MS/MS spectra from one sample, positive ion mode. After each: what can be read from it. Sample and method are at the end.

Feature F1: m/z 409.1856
**m, 5-25%** 48.0141 84.0423 118.0606 [C3H8N3O2+] 132.0821 132.9913 144.0823 146.0581 147.0608 152.0852 159.0923 [C10H11N2+] 160.0762 [C10H10NO+] 182.9975 188.0115 189.0686 203.0548 205.0942 [C6H13N4O4+] 220.8311 249.0663 [C15H9N2O2+ (C7H16N2O2 lost)] 257.9085 276.9912 337.8535
**s, 25-100%** 188.0705 [C11H10NO2+]
Annotation?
C22H25N4O4+; most likely C22H24N4O4 as [M+H]+. No structure assigned. This scan alone may not settle the call. Retention time: 2.1 min.

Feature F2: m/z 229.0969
**m, 5-25%** 98.9842 101.0717 116.0589 118.0650 [C8H8N+ (C5H5NO2 lost)] 125.0357 [C5H5N2O2+ (C8H8 lost)] 128.0612 129.0710 [C10H9+ (C3H4N2O2 lost)] 130.0754 141.0579 [C10H7N+•] 142.0649 [C10H8N+ (C3H5NO2 lost)] 143.0715 154.0634 155.0636 156.0765 166.0679 168.0323 168.0648 170.0786 182.0810 184.0934
**s, 25-100%** 115.0538 [C9H7+ (C4H6N2O2 lost)] 183.0917 [C12H11N2+ (CH2O2 lost)]
Best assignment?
Ion formula C13H13N2O2+; adduct and structure open. This scan alone may not settle the call. Retention time: 3.1 min.

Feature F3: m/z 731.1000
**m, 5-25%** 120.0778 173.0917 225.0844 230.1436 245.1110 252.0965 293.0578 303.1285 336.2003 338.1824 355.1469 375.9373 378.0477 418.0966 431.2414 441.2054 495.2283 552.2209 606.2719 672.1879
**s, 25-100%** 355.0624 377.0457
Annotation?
Small ions: 173.0917 C7H13N2O3+. Formula: undetermined. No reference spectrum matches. Retention time: 3.9 min.

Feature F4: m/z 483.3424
**m, 5-25%** 119.0816 [C4H11N2O2+] 158.0819 [C7H12NO3+] 174.1423 209.1348 211.1467 223.1455 [C12H19N2O2+] 226.1716 [C17H22+•] 227.1447 227.1780 228.1446 241.2012 277.2034 292.2014 309.2495 338.2537 [C16H36NO6+ (C10H11N lost)] 412.2285 430.2944 [C26H40NO4+ (2 H2O + NH3 lost)] 431.3044 [C26H41NO4+•]
**s, 25-100%** 319.2424 [C24H31+ (C2H16N2O6 lost)] 337.2535 [C24H33O+ (C2H14N2O5 lost)] 412.2845 [C26H38NO3+ (H9NO3 lost)] 413.2886
What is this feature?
[M+NH4]+ of C26H43NO6; probably glycocholic acid, CC(CCC(=O)NCC(=O)O)C1CCC2C3C(O)CC4CC(O)CCC4(C)C3CC(O)C12C or a near isomer. Class: Steroids and steroid derivatives. Retention time: 4.9 min.
Chance of each structure for C26H43NO6 [M+NH4]+: glycocholic acid, CC(CCC(=O)NCC(=O)O)C1CCC2C3C(O)CC4CC(O)CCC4(C)C3CC(O)C12C (0.19) | CC(CCC(=O)NCC(=O)O)C1CCC2C3CC(O)C4C(O)CCCC4(C)C3CC(O)C12C (0.11) | CC(CCC(=O)NCC(=O)O)C1CCC2C3CC(O)C4CC(O)CCC4(C)C3CC(O)C12C (0.10) | CC(CCC(=O)O)C1CCC2C3C(O)CC4CC(OC(=O)CN)CCC4(C)C3CC(O)C12C (0.04) | other (0.56)

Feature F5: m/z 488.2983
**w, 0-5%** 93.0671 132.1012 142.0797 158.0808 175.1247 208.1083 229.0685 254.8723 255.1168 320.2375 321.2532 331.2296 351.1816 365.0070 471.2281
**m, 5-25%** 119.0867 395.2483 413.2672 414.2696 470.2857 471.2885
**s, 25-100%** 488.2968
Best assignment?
[M+Na]+ of C26H43NO6; a weak lead is glycocholic acid, CC(CCC(=O)NCC(=O)O)C1CCC2C3C(O)CC4CC(O)CCC4(C)C3CC(O)C12C or something close to it. Retention time: 4.9 min.

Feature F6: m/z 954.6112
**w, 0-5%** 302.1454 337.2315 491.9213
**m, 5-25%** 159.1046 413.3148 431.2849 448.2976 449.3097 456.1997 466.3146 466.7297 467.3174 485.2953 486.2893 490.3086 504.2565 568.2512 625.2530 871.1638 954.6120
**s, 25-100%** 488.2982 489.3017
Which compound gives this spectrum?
Best ion formula, uncertain: C52H86N2NaO12+. The selected precursor is its M+1 isotope peak. Retention time: 5.0 min.

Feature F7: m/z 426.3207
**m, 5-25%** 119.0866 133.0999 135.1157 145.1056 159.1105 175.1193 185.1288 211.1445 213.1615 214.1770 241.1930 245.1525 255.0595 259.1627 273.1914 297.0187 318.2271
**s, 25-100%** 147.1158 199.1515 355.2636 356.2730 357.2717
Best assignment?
[M+NH4]+ of C24H40O5; probably cholic acid, CC(CCC(=O)O)C1CCC2C3C(O)CC4CC(O)CCC4(C)C3CC(O)C12C or a near isomer. Much of the strong signal is not assigned to this ion. Retention time: 5.5 min.

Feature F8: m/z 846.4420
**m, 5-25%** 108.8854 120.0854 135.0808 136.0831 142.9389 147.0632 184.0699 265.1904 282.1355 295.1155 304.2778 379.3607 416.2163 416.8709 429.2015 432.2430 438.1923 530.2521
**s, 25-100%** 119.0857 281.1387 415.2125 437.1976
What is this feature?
Small ions: 135.0808 C9H11O+, 119.0857 C9H11+. Formula: undetermined. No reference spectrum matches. Retention time: 6.0 min.

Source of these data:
Organism listed for the study: Homo sapiens
Mass spectrometer: maXis
Material: fermented food
Food sample: FF10
Title: CF Sputum vs. Food
